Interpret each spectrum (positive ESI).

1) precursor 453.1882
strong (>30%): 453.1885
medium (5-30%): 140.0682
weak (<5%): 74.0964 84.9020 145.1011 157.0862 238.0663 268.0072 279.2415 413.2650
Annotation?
Tentative composition C24H30NaO7+. Another ion of the same compound would help confirm this. Elutes at 330 s.

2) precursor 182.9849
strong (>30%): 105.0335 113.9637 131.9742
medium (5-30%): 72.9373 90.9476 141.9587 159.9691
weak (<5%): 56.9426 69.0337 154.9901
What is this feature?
Likely inorganic or metal-containing ion. Elutes at 328 s.

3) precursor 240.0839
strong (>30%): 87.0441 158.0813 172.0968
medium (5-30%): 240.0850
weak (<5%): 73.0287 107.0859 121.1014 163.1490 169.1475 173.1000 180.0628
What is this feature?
Tentative composition C9H15NNaO5+. Another ion of the same compound would help confirm this. Elutes at 332 s.
Peak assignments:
- 73.0287 = C3H5O2+
- 87.0441 = C4H7O2+
- 158.0813 = C7H12NO3+
- 172.0968 = C8H14NO3+
- 180.0628 = C7H11NNaO3+
- 240.0850 = C9H15NNaO5+ precursor

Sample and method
Organism: Mus musculus
MS platform: Q Exactive
Preparation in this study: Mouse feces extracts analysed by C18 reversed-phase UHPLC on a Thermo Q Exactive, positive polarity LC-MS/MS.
This injection: material: feces; medium: high-fat diet
Title: SEED - Fpr1
